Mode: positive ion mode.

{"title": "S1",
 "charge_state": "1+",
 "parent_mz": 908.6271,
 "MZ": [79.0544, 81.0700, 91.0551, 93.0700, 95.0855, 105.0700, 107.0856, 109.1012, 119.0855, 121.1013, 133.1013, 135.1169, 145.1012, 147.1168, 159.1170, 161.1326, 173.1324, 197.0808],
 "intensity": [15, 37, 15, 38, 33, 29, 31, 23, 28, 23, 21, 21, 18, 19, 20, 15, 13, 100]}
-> By mass alone: 173.1324 C13H17+, 161.1326 C12H17+, 159.1170 C12H15+, 147.1168 C11H15+, 145.1012 C11H13+, 135.1169 C10H15+, 133.1013 C10H13+, 121.1013 C9H13+, 119.0855 C9H11+, 109.1012 C8H13+, 107.0856 C8H11+, 105.0700 C8H9+, 95.0855 C7H11+, 93.0700 C7H9+, 91.0551 C7H7+, 81.0700 C6H9+, 79.0544 C6H7+. No confident formula. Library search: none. RT = 6.0 min

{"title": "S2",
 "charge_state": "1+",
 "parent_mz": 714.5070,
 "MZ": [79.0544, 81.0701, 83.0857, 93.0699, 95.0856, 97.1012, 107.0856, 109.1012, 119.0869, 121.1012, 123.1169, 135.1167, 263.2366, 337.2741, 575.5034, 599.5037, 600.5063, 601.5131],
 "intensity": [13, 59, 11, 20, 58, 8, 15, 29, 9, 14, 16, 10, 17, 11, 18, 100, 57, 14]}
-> Tentative composition C39H73NO8P+. Estimated probability 0.83. RT = 6.0 min.
Annotated peaks: 79.0544 = C6H7+; 81.0701 = C6H9+; 83.0857 = C6H11+; 93.0699 = C7H9+; 95.0856 = C7H11+; 97.1012 = C7H13+; 107.0856 = C8H11+; 109.1012 = C8H13+; 121.1012 = C9H13+; 123.1169 = C9H15+; 135.1167 = C10H15+; 263.2366 = C18H31O+; 337.2741 = C21H37O3+; 575.5034 = C37H67O4+

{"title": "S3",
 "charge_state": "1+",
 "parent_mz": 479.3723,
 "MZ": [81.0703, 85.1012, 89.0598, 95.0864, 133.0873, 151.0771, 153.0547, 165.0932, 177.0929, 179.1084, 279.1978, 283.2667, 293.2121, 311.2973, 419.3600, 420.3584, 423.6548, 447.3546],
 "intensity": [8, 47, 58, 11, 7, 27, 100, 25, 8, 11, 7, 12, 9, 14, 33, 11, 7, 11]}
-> Tentative composition C29H51O5+. This scan alone may not settle the call. Estimated probability 0.76. RT = 6.1 min.
Annotated peaks: 81.0703 = C6H9+; 85.1012 = C6H13+; 95.0864 = C7H11+; 153.0547 = C8H9O3+; 293.2121 = C18H29O3+; 420.3584 = C27H48O3+•

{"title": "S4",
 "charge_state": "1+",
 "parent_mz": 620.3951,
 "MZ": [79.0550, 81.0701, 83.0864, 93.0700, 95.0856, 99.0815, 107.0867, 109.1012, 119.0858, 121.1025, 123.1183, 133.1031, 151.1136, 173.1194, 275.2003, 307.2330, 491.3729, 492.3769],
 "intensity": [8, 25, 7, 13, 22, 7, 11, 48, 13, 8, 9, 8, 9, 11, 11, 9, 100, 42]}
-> By mass alone: 119.0858 C9H11+, 109.1012 C8H13+, 95.0856 C7H11+, 93.0700 C7H9+, 83.0864 C6H11+, 81.0701 C6H9+, 79.0550 C6H7+. No confident formula. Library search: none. RT = 6.1 min

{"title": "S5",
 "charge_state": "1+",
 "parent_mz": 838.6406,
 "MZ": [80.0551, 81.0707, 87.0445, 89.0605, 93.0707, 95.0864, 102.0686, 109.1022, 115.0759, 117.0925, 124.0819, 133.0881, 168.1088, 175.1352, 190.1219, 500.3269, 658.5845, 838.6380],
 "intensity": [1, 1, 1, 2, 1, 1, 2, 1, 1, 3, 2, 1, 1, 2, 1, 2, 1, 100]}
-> Tentative composition C46H89NNaO10+. Another ion of the same compound would help confirm this. Estimated probability 0.74. RT = 6.1 min.
Annotated peaks: 81.0707 = C6H9+; 87.0445 = C4H7O2+; 93.0707 = C7H9+; 95.0864 = C7H11+; 115.0759 = C6H11O2+; 175.1352 = C12H17N+•; 190.1219 = C12H16NO+; 838.6380 = C46H89NNaO10+ precursor

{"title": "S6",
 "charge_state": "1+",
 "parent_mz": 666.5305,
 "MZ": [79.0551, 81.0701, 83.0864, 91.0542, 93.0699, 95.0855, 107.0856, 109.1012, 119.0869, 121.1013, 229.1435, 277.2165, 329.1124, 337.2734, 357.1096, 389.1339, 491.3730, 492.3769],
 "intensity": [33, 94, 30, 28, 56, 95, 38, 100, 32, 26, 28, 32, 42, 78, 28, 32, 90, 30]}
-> By mass alone: 121.1013 C9H13+, 109.1012 C8H13+, 107.0856 C8H11+, 95.0855 C7H11+, 93.0699 C7H9+, 91.0542 C7H7+, 83.0864 C6H11+, 81.0701 C6H9+, 79.0551 C6H7+. No confident formula. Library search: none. RT = 6.1 min

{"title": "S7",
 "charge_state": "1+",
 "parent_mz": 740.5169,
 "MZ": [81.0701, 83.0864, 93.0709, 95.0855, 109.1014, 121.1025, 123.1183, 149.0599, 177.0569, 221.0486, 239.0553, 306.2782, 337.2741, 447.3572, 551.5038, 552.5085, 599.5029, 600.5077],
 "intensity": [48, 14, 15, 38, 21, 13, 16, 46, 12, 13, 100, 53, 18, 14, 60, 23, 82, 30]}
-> By mass alone: 109.1014 C8H13+, 95.0855 C7H11+, 83.0864 C6H11+, 81.0701 C6H9+. No confident formula. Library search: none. RT = 6.1 min

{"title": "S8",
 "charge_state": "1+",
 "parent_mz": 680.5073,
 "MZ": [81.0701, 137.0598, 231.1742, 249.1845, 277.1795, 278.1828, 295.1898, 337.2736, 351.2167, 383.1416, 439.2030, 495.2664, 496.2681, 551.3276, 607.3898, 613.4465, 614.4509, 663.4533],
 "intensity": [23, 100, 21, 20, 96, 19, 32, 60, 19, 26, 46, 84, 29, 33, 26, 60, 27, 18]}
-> Ion C39H70NO8+, likely [M+NH4]+ of C39H66O8; structure open. Estimated probability 0.73. RT = 6.1 min.
Annotated peaks: 81.0701 = C6H9+; 137.0598 = C8H9O2+; 231.1742 = C16H23O+; 249.1845 = C16H25O2+; 277.1795 = C17H25O3+; 295.1898 = C17H27O4+; 337.2736 = C21H37O3+; 351.2167 = C20H31O5+; 613.4465 = C38H61O6+ (CH9NO2 lost)

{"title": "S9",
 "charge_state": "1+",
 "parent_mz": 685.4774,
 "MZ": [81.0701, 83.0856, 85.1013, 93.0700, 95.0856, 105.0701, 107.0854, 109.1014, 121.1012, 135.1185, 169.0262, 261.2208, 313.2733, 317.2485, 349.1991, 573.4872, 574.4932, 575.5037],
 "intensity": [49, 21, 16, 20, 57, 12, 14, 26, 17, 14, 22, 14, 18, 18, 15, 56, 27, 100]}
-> [M+H]+ of C38H69O8P; a weak lead is CCC=CCC=CCC=CCCCCCCCC(=O)OC(COC(=O)CCCCCCCCCCCCCCC)COP(=O)(O)OC or something close to it. Estimated probability 0.52. RT = 6.1 min.
Candidates for C38H69O8P [M+H]+, with the chance of each: CCC=CCC=CCC=CCCCCCCCC(=O)OC(COC(=O)CCCCCCCCCCCCCCC)COP(=O)(O)OC, p=0.52; CCC=CCC=CCC=CCCCCCCCC(=O)OCC(COP(=O)(O)OC)OC(=O)CCCCCCCCCCCCCCC (in silico), p=0.03; none of these, p=0.45
Annotated peaks: 81.0701 = C6H9+; 83.0856 = C6H11+; 85.1013 = C6H13+; 93.0700 = C7H9+; 95.0856 = C7H11+; 105.0701 = C8H9+; 107.0854 = C8H11+; 109.1014 = C8H13+; 121.1012 = C9H13+; 169.0262 = C4H10O5P+; 261.2208 = C18H29O+; 313.2733 = C19H37O3+; 317.2485 = C21H33O2+; 573.4872 = C37H65O4+; 575.5037 = C37H67O4+

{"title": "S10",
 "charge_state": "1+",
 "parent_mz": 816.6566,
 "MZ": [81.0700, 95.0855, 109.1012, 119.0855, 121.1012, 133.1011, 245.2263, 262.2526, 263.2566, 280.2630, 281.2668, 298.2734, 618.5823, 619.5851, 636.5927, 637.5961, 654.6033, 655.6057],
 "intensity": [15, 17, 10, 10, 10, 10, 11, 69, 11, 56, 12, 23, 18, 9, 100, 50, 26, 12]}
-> Tentatively the lipid HexCer 40:1;O4 (C46H89NO10, [M+H]+). Estimated probability 0.66. RT = 6.1 min.
Annotated peaks: 81.0700 = C6H9+; 95.0855 = C7H11+; 109.1012 = C8H13+; 119.0855 = C9H11+; 121.1012 = C9H13+; 133.1011 = C10H13+; 245.2263 = C18H29+; 262.2526 = C18H32N+; 280.2630 = C18H34NO+; 298.2734 = C18H36NO2+; 618.5823 = C40H76NO3+; 636.5927 = C40H78NO4+; 654.6033 = C40H80NO5+

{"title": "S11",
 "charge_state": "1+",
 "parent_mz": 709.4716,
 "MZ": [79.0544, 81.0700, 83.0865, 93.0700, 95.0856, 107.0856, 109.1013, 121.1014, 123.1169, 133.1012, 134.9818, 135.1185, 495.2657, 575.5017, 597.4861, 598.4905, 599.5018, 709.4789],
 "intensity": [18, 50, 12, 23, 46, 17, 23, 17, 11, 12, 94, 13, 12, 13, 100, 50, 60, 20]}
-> By mass alone: 133.1012 C10H13+, 123.1169 C9H15+, 121.1014 C9H13+, 109.1013 C8H13+, 107.0856 C8H11+, 95.0856 C7H11+, 93.0700 C7H9+, 81.0700 C6H9+, 79.0544 C6H7+. No confident formula. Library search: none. RT = 6.1 min

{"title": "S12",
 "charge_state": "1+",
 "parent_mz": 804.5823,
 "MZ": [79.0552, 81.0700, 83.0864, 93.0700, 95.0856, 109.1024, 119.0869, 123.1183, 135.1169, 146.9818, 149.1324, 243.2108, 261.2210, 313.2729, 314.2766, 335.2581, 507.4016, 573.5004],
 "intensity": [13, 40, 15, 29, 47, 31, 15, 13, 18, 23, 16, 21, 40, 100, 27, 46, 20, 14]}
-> By mass alone: 149.1324 C11H17+, 135.1169 C10H15+, 95.0856 C7H11+, 93.0700 C7H9+, 83.0864 C6H11+, 81.0700 C6H9+. No confident formula. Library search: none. RT = 6.1 min

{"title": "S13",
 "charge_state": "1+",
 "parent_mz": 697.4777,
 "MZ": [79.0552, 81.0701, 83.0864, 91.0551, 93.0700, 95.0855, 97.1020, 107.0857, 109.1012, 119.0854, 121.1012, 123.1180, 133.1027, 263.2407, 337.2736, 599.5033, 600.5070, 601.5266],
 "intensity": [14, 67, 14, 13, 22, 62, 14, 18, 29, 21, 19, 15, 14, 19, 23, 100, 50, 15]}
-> Tentatively the lipid PA 36:4 (C39H69O8P, [M+H]+). Estimated probability 0.57. RT = 6.1 min.
Annotated peaks: 79.0552 = C6H7+; 81.0701 = C6H9+; 83.0864 = C6H11+; 91.0551 = C7H7+; 93.0700 = C7H9+; 95.0855 = C7H11+; 97.1020 = C7H13+; 107.0857 = C8H11+; 109.1012 = C8H13+; 119.0854 = C9H11+; 121.1012 = C9H13+; 337.2736 = C21H37O3+; 599.5033 = C39H67O4+ (H3PO4 lost)

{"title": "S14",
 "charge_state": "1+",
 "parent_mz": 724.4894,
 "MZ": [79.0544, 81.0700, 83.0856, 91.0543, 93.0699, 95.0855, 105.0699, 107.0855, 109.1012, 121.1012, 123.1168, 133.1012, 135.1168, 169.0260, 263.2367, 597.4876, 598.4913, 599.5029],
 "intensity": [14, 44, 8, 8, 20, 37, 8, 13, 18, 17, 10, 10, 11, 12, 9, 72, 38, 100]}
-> Tentative composition C38H72NNaO8P+. Another ion of the same compound would help confirm this. Estimated probability 0.79. RT = 6.1 min.
Annotated peaks: 79.0544 = C6H7+; 81.0700 = C6H9+; 83.0856 = C6H11+; 91.0543 = C7H7+; 93.0699 = C7H9+; 95.0855 = C7H11+; 105.0699 = C8H9+; 107.0855 = C8H11+; 109.1012 = C8H13+; 121.1012 = C9H13+; 123.1168 = C9H15+; 133.1012 = C10H13+; 135.1168 = C10H15+; 263.2367 = C18H31O+; 599.5029 = C37H68NaO4+

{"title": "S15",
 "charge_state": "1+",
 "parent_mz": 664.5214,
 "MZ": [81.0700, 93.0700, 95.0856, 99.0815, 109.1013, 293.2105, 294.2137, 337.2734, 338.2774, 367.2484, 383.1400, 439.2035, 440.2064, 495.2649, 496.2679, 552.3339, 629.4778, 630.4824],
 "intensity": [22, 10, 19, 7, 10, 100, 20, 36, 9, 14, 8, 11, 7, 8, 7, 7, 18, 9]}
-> By mass alone: 109.1013 C8H13+, 95.0856 C7H11+, 93.0700 C7H9+, 81.0700 C6H9+. No confident formula. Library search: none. RT = 6.2 min

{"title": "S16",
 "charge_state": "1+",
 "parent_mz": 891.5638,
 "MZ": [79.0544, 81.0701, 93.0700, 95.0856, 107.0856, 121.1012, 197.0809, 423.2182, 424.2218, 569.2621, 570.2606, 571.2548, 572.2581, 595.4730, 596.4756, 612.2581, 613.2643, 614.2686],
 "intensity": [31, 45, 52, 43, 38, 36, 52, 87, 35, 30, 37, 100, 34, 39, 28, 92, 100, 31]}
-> By mass alone: 121.1012 C9H13+, 107.0856 C8H11+, 95.0856 C7H11+, 93.0700 C7H9+, 81.0701 C6H9+, 79.0544 C6H7+. No confident formula. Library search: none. RT = 6.2 min

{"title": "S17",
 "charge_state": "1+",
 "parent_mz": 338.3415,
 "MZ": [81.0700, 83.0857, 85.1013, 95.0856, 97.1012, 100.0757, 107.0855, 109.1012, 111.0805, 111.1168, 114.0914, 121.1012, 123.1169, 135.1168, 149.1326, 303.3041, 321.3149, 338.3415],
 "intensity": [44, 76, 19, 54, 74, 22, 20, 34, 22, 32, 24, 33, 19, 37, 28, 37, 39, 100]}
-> Ion C22H44NO+, likely [M+H]+ of C22H43NO; structure open. Class: Fatty Acyls. Estimated probability 0.98. RT = 6.2 min.
Annotated peaks: 81.0700 = C6H9+; 83.0857 = C6H11+; 85.1013 = C6H13+; 95.0856 = C7H11+; 97.1012 = C7H13+; 100.0757 = C5H10NO+; 107.0855 = C8H11+; 109.1012 = C8H13+; 111.0805 = C7H11O+; 111.1168 = C8H15+; 114.0914 = C6H12NO+; 121.1012 = C9H13+; 123.1169 = C9H15+; 135.1168 = C10H15+; 149.1326 = C11H17+; 303.3041 = C22H39+ (H2O + NH3 lost); 321.3149 = C22H41O+ (NH3 lost); 338.3415 = C22H44NO+ precursor

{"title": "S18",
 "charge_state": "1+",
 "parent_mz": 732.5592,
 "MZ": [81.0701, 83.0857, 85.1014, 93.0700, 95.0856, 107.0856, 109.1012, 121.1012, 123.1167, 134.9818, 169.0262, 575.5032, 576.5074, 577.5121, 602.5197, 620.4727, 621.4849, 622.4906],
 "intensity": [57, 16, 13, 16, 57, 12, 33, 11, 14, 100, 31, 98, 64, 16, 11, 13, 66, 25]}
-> Tentative composition C40H79NO8P+. Estimated probability 0.76. RT = 6.2 min.
Annotated peaks: 81.0701 = C6H9+; 83.0857 = C6H11+; 85.1014 = C6H13+; 93.0700 = C7H9+; 95.0856 = C7H11+; 107.0856 = C8H11+; 109.1012 = C8H13+; 121.1012 = C9H13+; 123.1167 = C9H15+; 169.0262 = C4H10O5P+; 575.5032 = C37H67O4+; 621.4849 = C34H70O7P+

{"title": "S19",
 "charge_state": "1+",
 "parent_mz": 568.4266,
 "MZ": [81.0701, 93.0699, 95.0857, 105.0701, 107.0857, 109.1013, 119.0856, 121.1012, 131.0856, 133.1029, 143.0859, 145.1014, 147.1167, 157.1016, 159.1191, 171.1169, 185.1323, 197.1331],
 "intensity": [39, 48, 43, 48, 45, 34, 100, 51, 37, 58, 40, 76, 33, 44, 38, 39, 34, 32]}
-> By mass alone: 171.1169 C13H15+, 157.1016 C12H13+, 147.1167 C11H15+, 145.1014 C11H13+, 143.0859 C11H11+, 131.0856 C10H11+, 121.1012 C9H13+, 119.0856 C9H11+, 109.1013 C8H13+, 107.0857 C8H11+, 105.0701 C8H9+, 95.0857 C7H11+, 93.0699 C7H9+, 81.0701 C6H9+. No confident formula. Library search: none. RT = 6.2 min

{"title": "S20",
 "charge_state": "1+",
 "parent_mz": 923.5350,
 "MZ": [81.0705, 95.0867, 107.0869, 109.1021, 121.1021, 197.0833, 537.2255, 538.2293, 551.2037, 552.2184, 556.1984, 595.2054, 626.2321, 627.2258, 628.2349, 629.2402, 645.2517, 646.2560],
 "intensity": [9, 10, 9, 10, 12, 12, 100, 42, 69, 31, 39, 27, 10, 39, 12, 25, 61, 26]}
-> Tentative composition C55H72N4NaO7+. Another ion of the same compound would help confirm this. Estimated probability 0.65. RT = 6.2 min.
Annotated peaks: 81.0705 = C6H9+; 109.1021 = C8H13+; 121.1021 = C9H13+; 552.2184 = C37H30NO4+; 595.2054 = C35H30N3NaO5+•; 627.2258 = C37H34NNaO7+•; 628.2349 = C39H34NO7+

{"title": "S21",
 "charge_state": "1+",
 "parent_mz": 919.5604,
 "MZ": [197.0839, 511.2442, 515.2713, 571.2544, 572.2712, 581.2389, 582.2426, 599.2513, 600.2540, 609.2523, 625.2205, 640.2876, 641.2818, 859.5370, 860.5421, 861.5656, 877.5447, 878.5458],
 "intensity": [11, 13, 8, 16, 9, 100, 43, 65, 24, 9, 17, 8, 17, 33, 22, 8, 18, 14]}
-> Tentative composition C55H75N4O8+. This scan alone may not settle the call. Estimated probability 0.70. RT = 6.2 min.
Annotated peaks: 197.0839 = C13H11NO+•; 511.2442 = C28H35N2O7+; 515.2713 = C35H35N2O2+; 571.2544 = C32H35N4O6+; 581.2389 = C33H33N4O6+; 599.2513 = C33H35N4O7+; 640.2876 = C38H42NO8+; 859.5370 = C53H71N4O6+ (C2H4O2 lost); 877.5447 = C53H73N4O7+ (C2H2O lost); 878.5458 = C54H74N2O8+•

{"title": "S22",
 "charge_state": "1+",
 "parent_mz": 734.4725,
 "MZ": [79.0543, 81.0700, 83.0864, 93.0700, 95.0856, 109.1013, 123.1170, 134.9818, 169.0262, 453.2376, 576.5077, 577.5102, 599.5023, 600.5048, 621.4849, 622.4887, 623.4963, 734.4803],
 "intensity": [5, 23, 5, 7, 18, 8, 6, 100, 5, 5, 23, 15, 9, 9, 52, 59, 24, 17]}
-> Tentative composition C39H70NNaO8P+. Another ion of the same compound would help confirm this. RT = 6.2 min

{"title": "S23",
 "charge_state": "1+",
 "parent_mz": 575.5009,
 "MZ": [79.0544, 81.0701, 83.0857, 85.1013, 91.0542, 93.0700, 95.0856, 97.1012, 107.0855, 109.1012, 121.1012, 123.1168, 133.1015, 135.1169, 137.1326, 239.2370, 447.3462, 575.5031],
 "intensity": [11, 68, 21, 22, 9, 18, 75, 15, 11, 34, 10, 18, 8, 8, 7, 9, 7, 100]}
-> By mass alone: 137.1326 C10H17+, 135.1169 C10H15+, 133.1015 C10H13+, 123.1168 C9H15+, 121.1012 C9H13+, 109.1012 C8H13+, 107.0855 C8H11+, 97.1012 C7H13+, 95.0856 C7H11+, 93.0700 C7H9+, 91.0542 C7H7+, 85.1013 C6H13+, 83.0857 C6H11+, 81.0701 C6H9+, 79.0544 C6H7+. Tentative formulas, best first: C37H67O4+ (score 0.43, explains 97%). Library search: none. RT = 6.2 min

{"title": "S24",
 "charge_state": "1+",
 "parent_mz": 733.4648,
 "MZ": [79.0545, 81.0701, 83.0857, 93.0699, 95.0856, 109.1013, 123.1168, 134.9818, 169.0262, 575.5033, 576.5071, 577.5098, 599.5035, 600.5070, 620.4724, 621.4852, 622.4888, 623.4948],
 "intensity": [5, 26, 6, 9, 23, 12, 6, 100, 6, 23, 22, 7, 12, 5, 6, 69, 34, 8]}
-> By mass alone: 123.1168 C9H15+, 109.1013 C8H13+, 95.0856 C7H11+, 93.0699 C7H9+, 83.0857 C6H11+, 81.0701 C6H9+, 79.0545 C6H7+. No confident formula. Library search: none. RT = 6.2 min

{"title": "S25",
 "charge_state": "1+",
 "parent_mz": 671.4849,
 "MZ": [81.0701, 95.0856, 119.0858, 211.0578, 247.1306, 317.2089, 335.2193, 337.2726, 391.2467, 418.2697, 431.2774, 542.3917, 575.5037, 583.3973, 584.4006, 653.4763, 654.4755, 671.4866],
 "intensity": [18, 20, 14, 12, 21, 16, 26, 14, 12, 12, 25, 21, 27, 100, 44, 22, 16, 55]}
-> Tentative composition C39H68NaO7+. RT = 6.2 min.
Annotated peaks: 81.0701 = C6H9+; 95.0856 = C7H11+; 119.0858 = C9H11+; 211.0578 = C8H12NaO5+; 247.1306 = C13H20NaO3+; 317.2089 = C18H30NaO3+; 335.2193 = C18H32NaO4+; 542.3917 = C32H55NaO5+•; 583.3973 = C34H56NaO6+ (C5H12O lost); 653.4763 = C39H66NaO6+ (H2O lost); 671.4866 = C39H68NaO7+ precursor

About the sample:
Organism: Zea mays
Mass spectrometer: Q-Exactive
Preparation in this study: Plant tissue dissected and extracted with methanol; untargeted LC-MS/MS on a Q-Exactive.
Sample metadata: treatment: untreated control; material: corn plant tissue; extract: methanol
Title: Corn-Bacillus Interaction V
Accession: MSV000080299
